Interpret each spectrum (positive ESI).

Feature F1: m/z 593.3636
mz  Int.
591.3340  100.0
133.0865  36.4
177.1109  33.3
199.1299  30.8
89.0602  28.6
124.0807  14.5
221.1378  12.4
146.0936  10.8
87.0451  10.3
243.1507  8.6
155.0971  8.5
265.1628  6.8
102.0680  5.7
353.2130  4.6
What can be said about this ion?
Low-mass fragments fit 89.0602 C4H9O2+. Possible markers: 89.0602 (polyethylene glycol unit). RT 4.2 min.

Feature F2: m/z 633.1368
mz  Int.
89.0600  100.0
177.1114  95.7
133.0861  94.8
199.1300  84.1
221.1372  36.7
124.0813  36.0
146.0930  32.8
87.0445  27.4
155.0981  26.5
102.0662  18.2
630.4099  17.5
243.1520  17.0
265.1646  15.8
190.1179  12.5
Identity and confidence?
Low-mass fragments fit 89.0600 C4H9O2+, 87.0445 C4H7O2+. Possible markers: 89.0600 (polyethylene glycol unit). RT 4.3 min.

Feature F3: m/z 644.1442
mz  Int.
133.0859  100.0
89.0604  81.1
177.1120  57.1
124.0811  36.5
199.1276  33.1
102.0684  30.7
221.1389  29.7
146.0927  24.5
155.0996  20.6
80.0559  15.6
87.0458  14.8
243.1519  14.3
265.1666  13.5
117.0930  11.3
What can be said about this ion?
Ion formula probably C26H30NO18+. This scan alone may not settle the call. Estimated probability 0.79. RT 4.3 min.
Fragment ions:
89.0604 C4H9O2+
221.1389 C10H21O5+
265.1666 C15H23NO3+•

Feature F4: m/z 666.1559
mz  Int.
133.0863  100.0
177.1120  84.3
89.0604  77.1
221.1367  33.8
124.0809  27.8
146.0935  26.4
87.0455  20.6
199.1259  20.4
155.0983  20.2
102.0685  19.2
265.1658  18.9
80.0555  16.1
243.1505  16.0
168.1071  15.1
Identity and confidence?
Low-mass fragments fit 89.0604 C4H9O2+. Possible markers: 89.0604 (polyethylene glycol unit). RT 4.3 min.

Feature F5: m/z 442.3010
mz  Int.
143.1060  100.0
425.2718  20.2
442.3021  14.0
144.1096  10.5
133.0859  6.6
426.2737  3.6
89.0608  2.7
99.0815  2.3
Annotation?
Likely CCCCCC(=O)OCCOCCOCCOCCOCCOCCOCCO (C20H40O9, [M+NH4]+). Estimated probability 0.75. RT 4.3 min.
Fragment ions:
143.1060 C8H15O2+
425.2718 C20H41O9+
442.3021 precursor
Structure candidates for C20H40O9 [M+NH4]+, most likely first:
CCCCCC(=O)OCCOCCOCCOCCOCCOCCOCCO 0.75
other 0.25

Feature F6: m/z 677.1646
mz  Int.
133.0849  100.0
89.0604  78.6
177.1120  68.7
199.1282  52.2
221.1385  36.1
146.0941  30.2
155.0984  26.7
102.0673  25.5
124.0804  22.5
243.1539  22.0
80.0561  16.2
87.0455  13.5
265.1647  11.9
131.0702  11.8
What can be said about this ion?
Low-mass fragments fit 89.0604 C4H9O2+. Possible markers: 89.0604 (polyethylene glycol unit). RT 4.3 min.

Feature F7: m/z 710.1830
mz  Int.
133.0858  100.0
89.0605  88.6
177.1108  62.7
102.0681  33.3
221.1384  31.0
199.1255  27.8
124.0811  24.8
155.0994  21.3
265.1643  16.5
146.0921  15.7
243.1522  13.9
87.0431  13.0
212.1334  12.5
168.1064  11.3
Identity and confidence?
Low-mass fragments fit 89.0605 C4H9O2+, 87.0431 C4H7O2+. Possible markers: 89.0605 (polyethylene glycol unit). RT 4.4 min.

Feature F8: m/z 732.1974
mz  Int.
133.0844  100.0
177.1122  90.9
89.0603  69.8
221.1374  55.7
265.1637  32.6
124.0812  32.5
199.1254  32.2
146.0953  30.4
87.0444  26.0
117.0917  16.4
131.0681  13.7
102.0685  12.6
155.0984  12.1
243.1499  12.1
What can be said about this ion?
Low-mass fragments fit 117.0917 C6H13O2+, 89.0603 C4H9O2+, 87.0444 C4H7O2+. Possible markers: 89.0603 (polyethylene glycol unit). RT 4.4 min.

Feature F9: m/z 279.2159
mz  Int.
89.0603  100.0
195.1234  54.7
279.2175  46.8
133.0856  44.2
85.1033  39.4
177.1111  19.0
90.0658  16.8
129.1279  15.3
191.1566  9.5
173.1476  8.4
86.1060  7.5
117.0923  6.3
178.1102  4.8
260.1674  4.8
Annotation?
Low-mass fragments fit 129.1279 C8H17O+, 89.0603 C4H9O2+. Possible markers: 89.0603 (polyethylene glycol unit). Tentative formulas, best first: C14H31O5+ (score 0.40, explains 47%). RT 4.4 min.

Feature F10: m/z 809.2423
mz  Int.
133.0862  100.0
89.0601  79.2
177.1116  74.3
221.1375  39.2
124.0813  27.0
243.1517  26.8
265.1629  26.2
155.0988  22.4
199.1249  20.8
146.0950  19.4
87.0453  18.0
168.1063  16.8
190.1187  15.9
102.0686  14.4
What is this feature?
Low-mass fragments fit 89.0601 C4H9O2+. Possible markers: 89.0601 (polyethylene glycol unit). RT 4.4 min.

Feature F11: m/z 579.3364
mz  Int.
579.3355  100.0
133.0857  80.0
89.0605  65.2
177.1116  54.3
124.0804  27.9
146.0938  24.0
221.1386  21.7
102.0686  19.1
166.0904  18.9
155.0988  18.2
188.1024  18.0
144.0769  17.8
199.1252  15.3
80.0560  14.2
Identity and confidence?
Ion formula probably C26H52NaO12+. This ion alone may not settle the call. Estimated probability 0.71. RT 4.4 min.
Fragment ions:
89.0605 C4H9O2+
221.1386 C10H21O5+
579.3355 precursor

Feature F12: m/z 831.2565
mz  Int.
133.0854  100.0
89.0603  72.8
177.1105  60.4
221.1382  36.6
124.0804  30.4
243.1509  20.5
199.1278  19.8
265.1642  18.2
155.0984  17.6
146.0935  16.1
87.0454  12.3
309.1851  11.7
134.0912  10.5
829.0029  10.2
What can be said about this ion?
Low-mass fragments fit 89.0603 C4H9O2+. Possible markers: 89.0603 (polyethylene glycol unit). RT 4.4 min.

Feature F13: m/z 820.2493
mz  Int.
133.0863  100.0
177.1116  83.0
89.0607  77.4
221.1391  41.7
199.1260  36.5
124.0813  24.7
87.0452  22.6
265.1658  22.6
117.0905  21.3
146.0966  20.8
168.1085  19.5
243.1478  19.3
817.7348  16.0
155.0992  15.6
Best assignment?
Ion formula probably C34H46NO22+. This scan alone may not settle the call. Estimated probability 0.87. RT 4.5 min.
Fragment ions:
117.0905 C6H13O2+
221.1391 C10H21O5+
265.1658 C15H23NO3+•

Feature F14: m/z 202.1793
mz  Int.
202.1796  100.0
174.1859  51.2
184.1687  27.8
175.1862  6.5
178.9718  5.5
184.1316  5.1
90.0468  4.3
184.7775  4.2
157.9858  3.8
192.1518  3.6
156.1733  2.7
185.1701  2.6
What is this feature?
C11H24NO2+; most likely C11H23NO2 as [M+H]+. No structure assigned. This scan alone may not settle the call. Estimated probability 0.87. RT 4.5 min.
Fragment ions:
174.1859 C10H24NO+
184.1687 C11H22NO+
202.1796 precursor

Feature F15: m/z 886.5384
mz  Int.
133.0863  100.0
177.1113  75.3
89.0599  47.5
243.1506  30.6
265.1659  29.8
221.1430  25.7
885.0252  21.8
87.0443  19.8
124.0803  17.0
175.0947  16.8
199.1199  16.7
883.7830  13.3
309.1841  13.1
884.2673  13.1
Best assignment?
Low-mass fragments fit 89.0599 C4H9O2+, 87.0443 C4H7O2+. Possible markers: 89.0599 (polyethylene glycol unit). RT 4.5 min.

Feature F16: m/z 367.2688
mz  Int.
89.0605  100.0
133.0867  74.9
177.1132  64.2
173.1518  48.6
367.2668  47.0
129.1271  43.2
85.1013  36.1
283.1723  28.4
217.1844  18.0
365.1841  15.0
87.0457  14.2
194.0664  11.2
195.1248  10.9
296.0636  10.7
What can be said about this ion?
C18H39O7+; most likely C18H38O7 as [M+H]+. No structure assigned. Estimated probability 0.82. RT 4.5 min.
Fragment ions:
85.1013 C6H13+
89.0605 C4H9O2+
129.1271 C8H17O+
367.2668 precursor
Structure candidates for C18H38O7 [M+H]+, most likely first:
CCC(CC)COCCOCCOCCOCCOCCOCCO 0.06
CCC(C)CCOCCOCCOCCOCCOCCOCCO 0.05
OCCCCCCCCOCCOCCOCCOCCOCCO 0.05
CCCCCCOCCOCCOCCOCCOCCOCCO 0.04
other 0.80

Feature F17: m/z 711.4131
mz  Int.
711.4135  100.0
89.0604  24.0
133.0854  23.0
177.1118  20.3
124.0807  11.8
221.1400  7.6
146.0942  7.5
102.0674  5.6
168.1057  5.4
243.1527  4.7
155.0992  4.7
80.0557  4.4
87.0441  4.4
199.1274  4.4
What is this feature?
Ion formula probably C32H64NaO15+. This ion alone may not settle the call. Estimated probability 0.74. RT 4.5 min.
Fragment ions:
87.0441 C4H7O2+
89.0604 C4H9O2+
711.4135 precursor

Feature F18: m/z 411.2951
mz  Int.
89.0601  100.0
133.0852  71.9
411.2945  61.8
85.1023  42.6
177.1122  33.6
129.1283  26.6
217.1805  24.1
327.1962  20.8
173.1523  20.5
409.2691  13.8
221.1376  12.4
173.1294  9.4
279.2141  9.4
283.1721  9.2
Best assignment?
C20H43O8+; most likely C20H42O8 as [M+H]+. No structure assigned. Estimated probability 0.81. RT 4.6 min.
Fragment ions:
89.0601 C4H9O2+
173.1523 C10H21O2+
217.1805 C12H25O3+
221.1376 C10H21O5+
411.2945 precursor
Structure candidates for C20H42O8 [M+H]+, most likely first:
CC(C)(C)CCOCCOCCOCCOCCOCCOCCOCCO 0.06
OCCCCCCCCOCCOCCOCCOCCOCCOCCO 0.05
CCC(C)CCOCCOCCOCCOCCOCCOCCOCCO 0.04
CCCCCCOCCOCCOCCOCCOCCOCCOCCO 0.03
other 0.82

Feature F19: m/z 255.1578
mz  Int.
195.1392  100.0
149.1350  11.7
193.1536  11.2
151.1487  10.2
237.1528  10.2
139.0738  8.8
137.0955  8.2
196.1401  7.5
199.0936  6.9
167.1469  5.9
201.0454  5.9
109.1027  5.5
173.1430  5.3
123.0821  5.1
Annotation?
Composition C12H24NaO4+; not identified further. This scan alone may not settle the call. RT 4.6 min.

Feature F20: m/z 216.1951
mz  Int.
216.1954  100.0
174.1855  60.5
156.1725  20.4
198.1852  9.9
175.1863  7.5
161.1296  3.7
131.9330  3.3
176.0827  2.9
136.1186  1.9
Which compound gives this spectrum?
C12H26NO2+; most likely C12H25NO2 as [M+H]+. No structure assigned. This scan alone may not settle the call. Estimated probability 0.88. RT 4.6 min.
Fragment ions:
174.1855 C10H24NO+
198.1852 C12H24NO+
216.1954 precursor
Structure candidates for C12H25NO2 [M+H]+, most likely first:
CC(=O)NCCCCCCCCCCO (in silico) 0.12
CCCCCCCCN(CCO)C(C)=O (in silico) 0.03
other 0.85

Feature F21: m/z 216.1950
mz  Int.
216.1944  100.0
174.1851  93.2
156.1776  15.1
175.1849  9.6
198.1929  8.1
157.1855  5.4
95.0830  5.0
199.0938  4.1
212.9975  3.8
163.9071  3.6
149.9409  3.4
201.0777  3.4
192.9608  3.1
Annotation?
C12H26NO2+; most likely C12H25NO2 as [M+H]+. No structure assigned. This scan alone may not settle the call. Estimated probability 0.80. RT 4.6 min.
Fragment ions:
174.1851 C10H24NO+
216.1944 precursor

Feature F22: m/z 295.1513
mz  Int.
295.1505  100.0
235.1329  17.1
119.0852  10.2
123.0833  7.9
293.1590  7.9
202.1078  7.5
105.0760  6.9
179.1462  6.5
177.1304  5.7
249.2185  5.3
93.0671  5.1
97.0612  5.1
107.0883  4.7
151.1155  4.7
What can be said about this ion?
C14H24NaO5+; most likely C14H24O5 as [M+Na]+. No structure assigned. RT 4.6 min.

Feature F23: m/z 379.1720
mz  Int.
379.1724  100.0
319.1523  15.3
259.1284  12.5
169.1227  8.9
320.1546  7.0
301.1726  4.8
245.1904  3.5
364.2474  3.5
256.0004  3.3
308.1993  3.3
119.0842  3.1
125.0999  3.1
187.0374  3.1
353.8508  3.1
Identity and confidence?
Ion formula probably C18H28NaO7+. Estimated probability 0.58. RT 4.6 min.
Fragment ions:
169.1227 C10H17O2+
187.0374 C11H7O3+
259.1284 C14H20NaO3+
379.1724 precursor

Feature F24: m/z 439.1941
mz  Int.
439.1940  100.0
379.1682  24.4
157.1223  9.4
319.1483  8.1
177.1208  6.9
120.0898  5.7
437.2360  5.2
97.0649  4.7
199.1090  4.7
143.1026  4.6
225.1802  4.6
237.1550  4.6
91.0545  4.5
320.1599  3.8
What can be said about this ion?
Ion formula probably C20H32NaO9+. RT 4.7 min.

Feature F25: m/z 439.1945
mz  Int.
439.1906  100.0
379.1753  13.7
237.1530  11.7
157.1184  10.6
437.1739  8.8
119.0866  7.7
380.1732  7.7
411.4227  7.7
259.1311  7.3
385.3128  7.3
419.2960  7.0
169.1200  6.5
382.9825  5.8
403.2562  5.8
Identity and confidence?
Ion formula probably C20H32NaO9+. This scan alone may not settle the call. RT 4.7 min.

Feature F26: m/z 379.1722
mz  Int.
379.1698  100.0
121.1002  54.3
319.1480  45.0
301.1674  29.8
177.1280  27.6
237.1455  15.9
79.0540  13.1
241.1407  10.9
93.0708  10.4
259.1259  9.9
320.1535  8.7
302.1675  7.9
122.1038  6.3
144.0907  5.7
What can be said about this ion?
Low-mass fragments fit 121.1002 C9H13+, 79.0540 C6H7+. RT 4.7 min.

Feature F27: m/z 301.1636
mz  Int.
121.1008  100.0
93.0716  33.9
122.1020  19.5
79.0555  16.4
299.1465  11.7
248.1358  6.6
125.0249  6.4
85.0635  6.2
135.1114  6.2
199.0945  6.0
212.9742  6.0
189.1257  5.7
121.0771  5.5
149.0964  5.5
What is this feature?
C15H25O6+; most likely C15H24O6 as [M+H]+. No structure assigned. Estimated probability 0.75. RT 4.7 min.
Fragment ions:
121.1008 C9H13+
149.0964 C10H13O+

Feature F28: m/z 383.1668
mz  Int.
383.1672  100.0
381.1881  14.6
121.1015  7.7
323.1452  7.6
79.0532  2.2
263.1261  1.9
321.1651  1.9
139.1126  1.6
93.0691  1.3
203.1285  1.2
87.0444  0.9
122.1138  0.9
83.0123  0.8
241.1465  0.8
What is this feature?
C17H28NaO8+; most likely C17H28O8 as [M+Na]+. No structure assigned. Class: Carboxylic acids and derivatives. Estimated probability 0.95. RT 4.7 min.
Fragment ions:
79.0532 C6H7+
83.0123 C4H3O2+
87.0444 C4H7O2+
93.0691 C7H9+
121.1015 C9H13+
203.1285 C10H19O4+
321.1651 C16H26NaO5+
323.1452 C15H24NaO6+
383.1672 precursor
Structure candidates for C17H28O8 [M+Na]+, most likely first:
4,6,8-triacetyloxynonan-2-yl acetate, CC(=O)OC(C)CC(CC(CC(C)OC(C)=O)OC(C)=O)OC(C)=O 0.30
[5-acetyloxy-3,3-bis(2-acetyloxyethyl)pentyl] acetate, CC(=O)OCCC(CCOC(C)=O)(CCOC(C)=O)CCOC(C)=O 0.20
[(2R,3R,4R,5S)-3,4,5-triacetyloxynonan-2-yl] acetate, CCCCC(OC(C)=O)C(OC(C)=O)C(OC(C)=O)C(C)OC(C)=O 0.07
[(2S,3S,4R)-2,3,4-triacetyloxynonyl] acetate, CCCCCC(OC(C)=O)C(OC(C)=O)C(COC(C)=O)OC(C)=O 0.04
other 0.39

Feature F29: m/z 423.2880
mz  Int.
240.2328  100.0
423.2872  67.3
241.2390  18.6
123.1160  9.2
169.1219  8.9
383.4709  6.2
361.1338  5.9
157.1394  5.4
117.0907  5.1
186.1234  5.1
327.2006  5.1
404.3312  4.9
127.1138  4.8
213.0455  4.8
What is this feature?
[M+H]+ of C20H42N2O5S; probably CCCCCCCCCCCC(=O)NCCC[N+](C)(C)CC(O)CS(=O)(=O)[O-] or a near isomer. Estimated probability 0.71. RT 4.7 min.
Fragment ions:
117.0907 C6H13O2+
123.1160 C9H15+
169.1219 C10H17O2+
240.2328 C15H30NO+
423.2872 precursor
Structure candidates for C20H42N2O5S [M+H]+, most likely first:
CCCCCCCCCCCC(=O)NCCC[N+](C)(C)CC(O)CS(=O)(=O)[O-] 0.71
other 0.29

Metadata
Organism or sample type: Homo sapiens
Mass spectrometer: maXis
Study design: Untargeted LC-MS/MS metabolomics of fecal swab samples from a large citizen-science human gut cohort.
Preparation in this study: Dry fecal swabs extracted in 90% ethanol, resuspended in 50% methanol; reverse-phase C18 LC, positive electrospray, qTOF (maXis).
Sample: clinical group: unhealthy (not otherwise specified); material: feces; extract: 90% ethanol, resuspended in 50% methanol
Dataset: AmericanGut3K dataset
